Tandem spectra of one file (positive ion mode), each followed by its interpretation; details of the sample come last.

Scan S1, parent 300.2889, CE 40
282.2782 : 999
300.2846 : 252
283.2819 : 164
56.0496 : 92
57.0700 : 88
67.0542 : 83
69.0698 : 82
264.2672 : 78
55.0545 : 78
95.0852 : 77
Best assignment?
Composition C18H38NO2+; not identified further. Elutes at 6.2 min.

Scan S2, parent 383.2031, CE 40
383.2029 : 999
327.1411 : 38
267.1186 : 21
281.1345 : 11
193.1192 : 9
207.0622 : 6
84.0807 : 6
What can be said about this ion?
Precursor loses C4H8 to 327.1411. Small ions: 84.0807 C5H10N+. Formula: undetermined. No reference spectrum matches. Elutes at 6.2 min.

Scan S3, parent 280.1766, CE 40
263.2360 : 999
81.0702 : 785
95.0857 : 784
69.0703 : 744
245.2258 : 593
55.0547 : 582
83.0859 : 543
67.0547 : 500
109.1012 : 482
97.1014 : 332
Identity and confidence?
Small ions: 109.1012 C8H13+, 97.1014 C7H13+, 83.0859 C6H11+, 69.0703 C5H9+, 67.0547 C5H7+, 55.0547 C4H7+. Formula: undetermined. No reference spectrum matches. The spectrum may be mixed. Elutes at 6.5 min.

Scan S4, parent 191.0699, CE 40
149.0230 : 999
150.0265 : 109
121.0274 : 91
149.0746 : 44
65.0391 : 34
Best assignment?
Tentative composition C11H11O3+. (p = 0.81). Elutes at 6.2 min.
Peak assignments: m/z 149.0230 C8H5O3+ loss of C3H6

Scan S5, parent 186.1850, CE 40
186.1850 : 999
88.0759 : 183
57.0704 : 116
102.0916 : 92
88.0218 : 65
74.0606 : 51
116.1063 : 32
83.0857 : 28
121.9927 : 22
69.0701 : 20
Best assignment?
Likely undecanamide, CCCCCCCCCCC(N)=O or a close isomer (C11H23NO, [M+H]+). (p = 0.71). Elutes at 6.2 min.
Peak assignments: m/z 186.1850 C11H24NO+ precursor; m/z 116.1063 C6H14NO+ loss of C5H10; m/z 102.0916 C5H12NO+ loss of C6H12; m/z 88.0759 C4H10NO+ loss of C7H14; m/z 83.0857 C6H11+; m/z 74.0606 C3H8NO+; m/z 69.0701 C5H9+; m/z 57.0704 C4H9+
Candidates for C11H23NO [M+H]+, with the chance of each: undecanamide, CCCCCCCCCCC(N)=O: 71%; not listed: 29%

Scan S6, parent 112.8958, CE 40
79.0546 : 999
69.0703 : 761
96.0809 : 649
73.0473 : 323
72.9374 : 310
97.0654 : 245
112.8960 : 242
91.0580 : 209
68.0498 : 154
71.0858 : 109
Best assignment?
Formula: undetermined. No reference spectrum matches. Elutes at 6.3 min.

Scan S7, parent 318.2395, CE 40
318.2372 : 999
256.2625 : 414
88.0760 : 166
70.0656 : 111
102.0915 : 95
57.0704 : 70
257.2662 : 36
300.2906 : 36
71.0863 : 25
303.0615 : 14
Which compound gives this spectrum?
Small ions: 102.0915 C5H12NO+, 88.0760 C4H10NO+, 70.0656 C4H8N+, 57.0704 C4H9+. Possible markers: 70.0656 (proline immonium). Formula: undetermined. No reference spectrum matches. The spectrum may be mixed. Elutes at 6.2 min.

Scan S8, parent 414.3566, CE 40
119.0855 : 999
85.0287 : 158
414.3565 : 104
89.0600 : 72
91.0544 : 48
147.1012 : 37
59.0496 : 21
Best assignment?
Tentative composition C24H48NO4+. (p = 0.75) The spectrum may be mixed. Elutes at 6.3 min.
Peak assignments: m/z 414.3565 C24H48NO4+ precursor; m/z 119.0855 C9H11+; m/z 91.0544 C7H7+; m/z 85.0287 C4H5O2+

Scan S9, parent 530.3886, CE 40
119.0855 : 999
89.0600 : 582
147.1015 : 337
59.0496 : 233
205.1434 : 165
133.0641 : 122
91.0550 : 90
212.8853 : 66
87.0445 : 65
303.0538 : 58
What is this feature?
Tentative composition C25H56NO10+. (p = 0.69). Elutes at 6.3 min.
Peak assignments: m/z 205.1434 C10H21O4+; m/z 147.1015 C7H15O3+; m/z 133.0641 C9H9O+; m/z 119.0855 C9H11+; m/z 91.0550 C7H7+; m/z 89.0600 C4H9O2+; m/z 87.0445 C4H7O2+; m/z 59.0496 C3H7O+
Candidates for C25H52O10 [M+NH4]+, with the chance of each: CC(CO)OCC(C)OCC(C)OCC(C)OCC(C)OCC(C)OCC(C)OCCOCCO (in silico): 9%; COCC(O)COC(C)COC(C)COC(C)COC(C)COC(C)COC(C)COC(C)CO: 7%; not listed: 84%

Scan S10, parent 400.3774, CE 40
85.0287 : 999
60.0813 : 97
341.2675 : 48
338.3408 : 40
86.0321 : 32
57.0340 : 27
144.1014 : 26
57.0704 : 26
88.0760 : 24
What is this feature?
Tentative formulas, best first: C24H50NO3+ 0.94. The first would be C24H49NO3 as [M+H]+. If C24H50NO3+: fragment formulas: 338.3408 C22H44NO+, 85.0287 C4H5O2+, 60.0813 C3H10N+. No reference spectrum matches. The spectrum may be mixed. Elutes at 6.2 min.

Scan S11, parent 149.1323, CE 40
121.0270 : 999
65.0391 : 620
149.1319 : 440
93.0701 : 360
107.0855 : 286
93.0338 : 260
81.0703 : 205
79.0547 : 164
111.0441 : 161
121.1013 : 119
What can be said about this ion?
Composition C11H17+; not identified further. (p = 1.00) The spectrum may be mixed. Elutes at 6.4 min.
Peak assignments: m/z 149.1319 C11H17+ precursor; m/z 121.1013 C9H13+ loss of C2H4; m/z 107.0855 C8H11+ loss of C3H6; m/z 93.0701 C7H9+ loss of C4H8; m/z 81.0703 C6H9+ loss of C5H8; m/z 79.0547 C6H7+ loss of C5H10; m/z 65.0391 C5H5+ loss of C6H12

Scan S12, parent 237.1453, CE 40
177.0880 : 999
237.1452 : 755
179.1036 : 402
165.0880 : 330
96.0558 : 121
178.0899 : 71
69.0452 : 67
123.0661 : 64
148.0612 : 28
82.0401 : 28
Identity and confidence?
Tentative formulas, best first: C10H17N6O+ 0.51. If C10H17N6O+: assigned ions: 179.1036 C7H11N6+, 177.0880 C7H9N6+, 165.0880 C6H9N6+, 123.0661 C5H7N4+, 96.0558 C4H6N3+, 69.0452 C3H5N2+. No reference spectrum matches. Elutes at 6.3 min.

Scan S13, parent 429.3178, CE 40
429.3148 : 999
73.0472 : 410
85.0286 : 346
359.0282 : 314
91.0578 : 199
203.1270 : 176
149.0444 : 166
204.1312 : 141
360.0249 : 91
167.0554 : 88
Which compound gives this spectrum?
Small ions: 149.0444 C5H9O5+, 85.0286 C4H5O2+. Formula: undetermined. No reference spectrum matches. Elutes at 6.4 min.

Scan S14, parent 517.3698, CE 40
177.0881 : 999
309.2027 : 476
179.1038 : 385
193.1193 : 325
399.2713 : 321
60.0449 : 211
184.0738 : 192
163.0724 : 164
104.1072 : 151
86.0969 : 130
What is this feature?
Small ions: 104.1072 C5H14NO+, 86.0969 C5H12N+, 60.0449 C2H6NO+. Possible markers: 104.1072 (choline). Formula: undetermined. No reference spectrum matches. Elutes at 6.3 min.

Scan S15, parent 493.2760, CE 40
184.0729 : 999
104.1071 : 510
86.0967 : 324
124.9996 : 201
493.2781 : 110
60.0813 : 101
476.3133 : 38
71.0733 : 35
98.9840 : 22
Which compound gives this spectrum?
Small ions: 104.1071 C5H14NO+, 86.0967 C5H12N+, 60.0813 C3H10N+. Possible markers: 104.1071 (choline). Formula: undetermined. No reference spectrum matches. Elutes at 6.3 min.

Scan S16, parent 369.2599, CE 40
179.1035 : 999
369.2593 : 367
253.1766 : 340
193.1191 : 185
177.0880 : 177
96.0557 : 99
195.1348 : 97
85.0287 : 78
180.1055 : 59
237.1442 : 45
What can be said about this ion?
Small ions: 96.0557 C4H6N3+, 85.0287 C4H5O2+. Tentative formulas, best first: C17H33N6O3+ 0.34. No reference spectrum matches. Elutes at 6.3 min.

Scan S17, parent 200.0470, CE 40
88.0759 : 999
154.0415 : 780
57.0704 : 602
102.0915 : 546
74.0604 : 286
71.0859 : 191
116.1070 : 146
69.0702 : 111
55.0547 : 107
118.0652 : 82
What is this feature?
Likely formula C9H10ClNO2 ([M+H]+, ion C9H11ClNO2+). (p = 0.97) The spectrum may be mixed. Elutes at 6.3 min.
Peak assignments: m/z 154.0415 C8H9ClN+ loss of CH2O2; m/z 118.0652 C8H8N+ loss of CH3ClO2; m/z 74.0604 C3H8NO+; m/z 69.0702 C5H9+; m/z 57.0704 C4H9+; m/z 55.0547 C4H7+
Candidates for C9H10ClNO2 [M+H]+, with the chance of each: Fenclonine, NC(Cc1ccc(Cl)cc1)C(=O)O: 26%; 2-Chloro-phenylalanine, NC(Cc1ccccc1Cl)C(=O)O: 10%; 3-chloro-phenylalanine, NC(Cc1cccc(Cl)c1)C(=O)O: 10%; not listed: 54%

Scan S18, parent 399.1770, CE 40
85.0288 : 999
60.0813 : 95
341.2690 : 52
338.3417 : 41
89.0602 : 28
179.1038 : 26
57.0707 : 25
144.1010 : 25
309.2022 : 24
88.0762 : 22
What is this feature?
[M+K]+ of C18H32O7, probably Tributyl citrate, CCCCOC(=O)CC(O)(CC(=O)OCCCC)C(=O)OCCCC. Likely class: Carboxylic acids and derivatives. This ion alone may not settle the call. (p = 0.77). Elutes at 6.3 min.
Peak assignments: m/z 85.0288 C4H5O2+

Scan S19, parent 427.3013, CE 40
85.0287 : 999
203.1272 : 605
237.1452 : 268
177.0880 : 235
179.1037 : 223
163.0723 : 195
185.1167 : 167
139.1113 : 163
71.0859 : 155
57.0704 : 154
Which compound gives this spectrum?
Small ions: 85.0287 C4H5O2+, 71.0859 C5H11+, 57.0704 C4H9+. Formula: undetermined. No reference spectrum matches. The spectrum may be mixed. Elutes at 6.3 min.

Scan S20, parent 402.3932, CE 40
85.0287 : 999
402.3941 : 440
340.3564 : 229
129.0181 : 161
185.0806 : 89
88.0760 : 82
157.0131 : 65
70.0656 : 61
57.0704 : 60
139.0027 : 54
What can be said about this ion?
Tentative composition C24H52NO3+. The call may need more than this one scan. (p = 0.78). Elutes at 6.3 min.
Peak assignments: m/z 402.3941 C24H52NO3+ precursor; m/z 340.3564 C22H46NO+ loss of C2H6O2; m/z 88.0760 C4H10NO+; m/z 85.0287 C4H5O2+; m/z 70.0656 C4H8N+; m/z 57.0704 C4H9+

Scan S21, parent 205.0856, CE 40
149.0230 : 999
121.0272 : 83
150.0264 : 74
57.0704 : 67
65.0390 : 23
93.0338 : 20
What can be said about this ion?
[M+H-H2O]+ of C12H14O4, probably Monobutyl phthalate, CCCCOC(=O)c1ccccc1C(=O)O. Likely class: Benzene and substituted derivatives. (p = 0.82). Elutes at 6.3 min.
Peak assignments: m/z 149.0230 C8H5O3+ (piece *C(=O)c1ccccc1C(=O)O); m/z 57.0704 C4H9+ (piece *CCCC)
Candidates for C12H14O4 [M+H-H2O]+, with the chance of each: Monobutyl phthalate, CCCCOC(=O)c1ccccc1C(=O)O: 82%; not listed: 18%

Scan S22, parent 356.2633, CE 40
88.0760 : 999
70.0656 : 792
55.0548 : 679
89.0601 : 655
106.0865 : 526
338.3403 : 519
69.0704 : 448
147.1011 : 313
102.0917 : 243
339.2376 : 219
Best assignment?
Tentative composition C16H38NO7+. (p = 0.53) The spectrum may be mixed. Elutes at 6.2 min.
Peak assignments: m/z 339.2376 C16H35O7+ loss of NH3; m/z 147.1011 C7H15O3+; m/z 89.0601 C4H9O2+; m/z 69.0704 C5H9+; m/z 55.0548 C4H7+

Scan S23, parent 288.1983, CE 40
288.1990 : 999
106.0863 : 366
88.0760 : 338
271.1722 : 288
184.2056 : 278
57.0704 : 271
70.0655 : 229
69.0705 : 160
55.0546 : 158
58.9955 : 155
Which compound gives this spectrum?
Tentatively 2-undecyl-1,3-thiazolidine-4-carboxylic Acid, CCCCCCCCCCCC1NC(C(=O)O)CS1 or a related isomer (C15H29NO2S, [M+H]+). (p = 0.56) The spectrum may be mixed. Elutes at 6.3 min.
Peak assignments: m/z 288.1990 C15H30NO2S+ precursor; m/z 271.1722 C15H27O2S+ loss of NH3; m/z 184.2056 C12H26N+; m/z 106.0863 C4H12NO2+; m/z 88.0760 C4H10NO+; m/z 70.0655 C4H8N+; m/z 69.0705 C5H9+; m/z 58.9955 C2H3S+; m/z 57.0704 C4H9+; m/z 55.0546 C4H7+
Candidates for C15H29NO2S [M+H]+, with the chance of each: 2-undecyl-1,3-thiazolidine-4-carboxylic Acid, CCCCCCCCCCCC1NC(C(=O)O)CS1: 56%; 2-undecan-2-yl-1,3-thiazolidine-4-carboxylic acid, CCCCCCCCCC(C)C1NC(C(=O)O)CS1: 3%; not listed: 41%

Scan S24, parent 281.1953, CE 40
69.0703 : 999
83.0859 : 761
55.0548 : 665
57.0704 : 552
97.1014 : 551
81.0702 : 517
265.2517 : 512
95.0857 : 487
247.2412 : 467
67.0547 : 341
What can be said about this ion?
Tentative composition C13H29O6+. (p = 0.65) The spectrum may be mixed. Elutes at 6.4 min.
Peak assignments: m/z 97.1014 C7H13+; m/z 95.0857 C7H11+; m/z 83.0859 C6H11+; m/z 81.0702 C6H9+; m/z 69.0703 C5H9+; m/z 67.0547 C5H7+; m/z 57.0704 C4H9+; m/z 55.0548 C4H7+

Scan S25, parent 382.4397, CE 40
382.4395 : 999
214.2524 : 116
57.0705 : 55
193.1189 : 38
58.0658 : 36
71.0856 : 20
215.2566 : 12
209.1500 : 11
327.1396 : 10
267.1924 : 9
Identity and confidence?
Likely formula C26H56N ([M]+, ion C26H56N+). Likely class: Organonitrogen compounds. (p = 0.90). Elutes at 6.3 min.
Peak assignments: m/z 382.4395 C26H56N+ precursor; m/z 214.2524 C14H32N+; m/z 71.0856 C5H11+; m/z 58.0658 C3H8N+; m/z 57.0705 C4H9+
Candidates for C26H56N [M]+, with the chance of each: Didodecyl-dimethylammonium, CCCCCCCCCCCC[N+](C)(C)CCCCCCCCCCCC: 30%; not listed: 70%

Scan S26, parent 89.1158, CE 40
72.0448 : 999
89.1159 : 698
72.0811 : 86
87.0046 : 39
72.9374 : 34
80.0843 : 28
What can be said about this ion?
Formula: undetermined. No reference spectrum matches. Elutes at 6.3 min.

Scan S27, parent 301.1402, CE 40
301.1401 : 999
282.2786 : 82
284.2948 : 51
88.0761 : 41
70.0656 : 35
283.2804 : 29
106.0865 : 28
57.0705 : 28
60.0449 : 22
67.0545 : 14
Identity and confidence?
Small ions: 106.0865 C4H12NO2+, 88.0761 C4H10NO+, 70.0656 C4H8N+, 67.0545 C5H7+, 60.0449 C2H6NO+, 57.0705 C4H9+. Possible markers: 70.0656 (proline immonium). Formula: undetermined. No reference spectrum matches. Elutes at 6.2 min.

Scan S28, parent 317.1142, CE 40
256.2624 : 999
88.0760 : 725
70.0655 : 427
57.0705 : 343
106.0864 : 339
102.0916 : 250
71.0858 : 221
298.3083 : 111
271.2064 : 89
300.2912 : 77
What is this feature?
Small ions: 106.0864 C4H12NO2+, 102.0916 C5H12NO+, 88.0760 C4H10NO+, 71.0858 C5H11+, 70.0655 C4H8N+. Possible markers: 70.0655 (proline immonium). Formula: undetermined. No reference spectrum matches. The spectrum may be mixed. Elutes at 6.2 min.

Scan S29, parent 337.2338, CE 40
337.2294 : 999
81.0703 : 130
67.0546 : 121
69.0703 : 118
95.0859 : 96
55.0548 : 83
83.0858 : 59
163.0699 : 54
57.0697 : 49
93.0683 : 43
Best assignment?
Small ions: 95.0859 C7H11+, 83.0858 C6H11+, 81.0703 C6H9+, 69.0703 C5H9+, 67.0546 C5H7+, 57.0697 C4H9+, 55.0548 C4H7+. Formula: undetermined. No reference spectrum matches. Elutes at 6.4 min.

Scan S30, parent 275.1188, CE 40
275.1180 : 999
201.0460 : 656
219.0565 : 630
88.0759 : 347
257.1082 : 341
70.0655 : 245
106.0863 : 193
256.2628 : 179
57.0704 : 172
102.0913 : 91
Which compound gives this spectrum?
Precursor loses H2O to 257.1082, C4H8 to 219.0565. Small ions: 106.0863 C4H12NO2+, 102.0913 C5H12NO+, 88.0759 C4H10NO+, 70.0655 C4H8N+, 57.0704 C4H9+. Possible markers: 70.0655 (proline immonium). Formula: undetermined. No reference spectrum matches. Elutes at 6.4 min.

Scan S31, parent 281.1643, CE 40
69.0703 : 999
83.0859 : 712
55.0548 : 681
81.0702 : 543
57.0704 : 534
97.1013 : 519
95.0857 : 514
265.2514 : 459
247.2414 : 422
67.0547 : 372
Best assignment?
Tentative formulas, best first: C18H21N2O+ 0.65. The first would be C18H20N2O as [M+H]+. If C18H21N2O+: peaks explained: 97.1013 C7H13+, 95.0857 C7H11+, 83.0859 C6H11+, 81.0702 C6H9+, 69.0703 C5H9+, 67.0547 C5H7+, 57.0704 C4H9+, 55.0548 C4H7+. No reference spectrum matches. The spectrum may be mixed. Elutes at 6.2 min.

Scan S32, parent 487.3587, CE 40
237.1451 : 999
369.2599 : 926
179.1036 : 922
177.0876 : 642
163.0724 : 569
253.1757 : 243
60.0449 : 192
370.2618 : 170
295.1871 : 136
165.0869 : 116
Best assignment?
Small ions: 60.0449 C2H6NO+. Formula: undetermined. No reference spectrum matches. Elutes at 6.3 min.

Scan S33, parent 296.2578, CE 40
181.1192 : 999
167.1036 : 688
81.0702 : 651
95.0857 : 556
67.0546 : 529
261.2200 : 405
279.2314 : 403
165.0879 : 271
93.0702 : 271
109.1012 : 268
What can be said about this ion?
Composition C18H34NO2+; not identified further. (p = 0.98). Elutes at 6.3 min.
Peak assignments: m/z 279.2314 C18H31O2+ loss of NH3; m/z 109.1012 C8H13+; m/z 95.0857 C7H11+; m/z 93.0702 C7H9+; m/z 81.0702 C6H9+; m/z 67.0546 C5H7+

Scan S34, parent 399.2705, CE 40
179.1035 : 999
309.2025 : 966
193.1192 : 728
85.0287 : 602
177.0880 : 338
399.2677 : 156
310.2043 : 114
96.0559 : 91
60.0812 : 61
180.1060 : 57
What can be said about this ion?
Small ions: 96.0559 C4H6N3+, 85.0287 C4H5O2+, 60.0812 C3H10N+. Possible markers: 85.0287 (the acylcarnitine marker). Tentative formulas, best first: C18H35N6O4+ 0.39. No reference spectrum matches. Elutes at 6.3 min.

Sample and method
Source: Homo sapiens
Instrument: Thermo Orbitrap Exploris 120
Material: whole blood
Method: positive ion mode, C18
Sample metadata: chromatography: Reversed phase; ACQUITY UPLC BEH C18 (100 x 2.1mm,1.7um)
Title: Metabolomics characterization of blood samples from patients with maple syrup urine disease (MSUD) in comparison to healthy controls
